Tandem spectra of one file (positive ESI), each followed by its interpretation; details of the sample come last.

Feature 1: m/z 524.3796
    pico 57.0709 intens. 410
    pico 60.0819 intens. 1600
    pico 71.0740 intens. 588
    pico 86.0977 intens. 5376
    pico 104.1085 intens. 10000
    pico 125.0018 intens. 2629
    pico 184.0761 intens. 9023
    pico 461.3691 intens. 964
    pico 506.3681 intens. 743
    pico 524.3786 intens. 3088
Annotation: Low-mass fragments fit 86.0977 C5H12N+, 60.0819 C3H10N+. Formula: undetermined. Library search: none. RT = 8.3 min

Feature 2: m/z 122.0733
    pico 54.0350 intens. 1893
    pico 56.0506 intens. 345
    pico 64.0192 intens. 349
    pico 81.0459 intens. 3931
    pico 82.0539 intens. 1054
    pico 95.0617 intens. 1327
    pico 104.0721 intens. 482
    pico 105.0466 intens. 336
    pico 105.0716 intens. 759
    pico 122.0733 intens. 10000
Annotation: Precursor loses HCN to 95.0617. Low-mass fragments fit 81.0459 C4H5N2+, 64.0192 C4H2N+, 54.0350 C3H4N+. Formula candidates: C3H9FN3O+ 0.11. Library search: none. RT = 8.3 min

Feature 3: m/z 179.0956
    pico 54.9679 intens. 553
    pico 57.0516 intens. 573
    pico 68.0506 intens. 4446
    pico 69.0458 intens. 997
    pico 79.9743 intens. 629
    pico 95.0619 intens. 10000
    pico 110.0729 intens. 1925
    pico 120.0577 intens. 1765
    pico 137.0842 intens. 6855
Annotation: Precursor loses C2H2O to 137.0842. Low-mass fragments fit 69.0458 C3H5N2+, 68.0506 C4H6N+. Formula: undetermined. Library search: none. RT = 8.3 min

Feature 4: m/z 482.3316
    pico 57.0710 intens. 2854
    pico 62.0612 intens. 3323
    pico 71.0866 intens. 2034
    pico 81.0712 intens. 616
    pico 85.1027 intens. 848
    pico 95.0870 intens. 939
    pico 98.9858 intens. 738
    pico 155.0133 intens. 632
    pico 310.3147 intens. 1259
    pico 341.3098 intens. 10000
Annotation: Best ion formula, uncertain: C27H48NO4S+. This spectrum alone may not be enough to confirm it. Estimated probability 0.55. RT = 8.3 min.
Peaks: 57.0710 C4H9+; 62.0612 C2H8NO+; 71.0866 C5H11+
Candidates for C27H47NO4S [M+H]+, with the chance of each: CC(CCC(=O)NCCS(C)=O)C1CCC2C3C(O)CC4CC(O)CCC4(C)C3CCC12C (0.10); CC(CCC(=O)NCCS(C)=O)C1CCC2C3CCC4CC(O)CCC4(C)C3CC(O)C12C (0.07); something else (0.83)

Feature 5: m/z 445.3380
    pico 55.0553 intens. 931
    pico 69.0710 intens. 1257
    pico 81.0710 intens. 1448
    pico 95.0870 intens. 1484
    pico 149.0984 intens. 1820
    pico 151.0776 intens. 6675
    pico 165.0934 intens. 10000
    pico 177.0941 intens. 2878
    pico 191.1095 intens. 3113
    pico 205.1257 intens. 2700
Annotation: Low-mass fragments fit 81.0710 C6H9+, 69.0710 C5H9+, 55.0553 C4H7+. Formula: undetermined. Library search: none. RT = 8.4 min

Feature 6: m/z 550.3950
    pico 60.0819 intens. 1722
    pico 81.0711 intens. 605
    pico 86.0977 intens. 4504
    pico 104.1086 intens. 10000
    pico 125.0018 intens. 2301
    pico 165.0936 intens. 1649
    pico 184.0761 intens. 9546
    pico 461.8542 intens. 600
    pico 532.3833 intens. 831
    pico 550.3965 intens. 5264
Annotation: Low-mass fragments fit 86.0977 C5H12N+, 81.0711 C6H9+, 60.0819 C3H10N+. Formula: undetermined. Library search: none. RT = 8.4 min

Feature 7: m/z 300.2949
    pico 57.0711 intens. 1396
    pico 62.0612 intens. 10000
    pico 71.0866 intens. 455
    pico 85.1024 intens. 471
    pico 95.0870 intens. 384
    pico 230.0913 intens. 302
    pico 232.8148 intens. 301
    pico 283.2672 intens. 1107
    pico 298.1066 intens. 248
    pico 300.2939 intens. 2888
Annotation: Precursor loses NH3 to 283.2672. Low-mass fragments fit 62.0612 C2H8NO+, 57.0711 C4H9+. Formula: undetermined. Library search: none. RT = 8.4 min

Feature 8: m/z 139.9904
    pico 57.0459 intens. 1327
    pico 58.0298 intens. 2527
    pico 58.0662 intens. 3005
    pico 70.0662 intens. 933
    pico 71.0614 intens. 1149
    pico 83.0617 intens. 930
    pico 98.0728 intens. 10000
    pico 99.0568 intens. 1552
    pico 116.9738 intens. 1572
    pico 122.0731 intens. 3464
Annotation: Formula: undetermined. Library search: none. RT = 8.4 min

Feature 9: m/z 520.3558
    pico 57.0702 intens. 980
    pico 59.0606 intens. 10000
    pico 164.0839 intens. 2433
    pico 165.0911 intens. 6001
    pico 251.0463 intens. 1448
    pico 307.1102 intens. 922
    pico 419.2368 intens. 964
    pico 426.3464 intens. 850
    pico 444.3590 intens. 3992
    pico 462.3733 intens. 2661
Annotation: Low-mass fragments fit 59.0606 C2H7N2+, 57.0702 C4H9+. Formula: undetermined. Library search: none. RT = 8.7 min

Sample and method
Organism or sample type: Mus musculus
Acquired on: Q Exactive
Study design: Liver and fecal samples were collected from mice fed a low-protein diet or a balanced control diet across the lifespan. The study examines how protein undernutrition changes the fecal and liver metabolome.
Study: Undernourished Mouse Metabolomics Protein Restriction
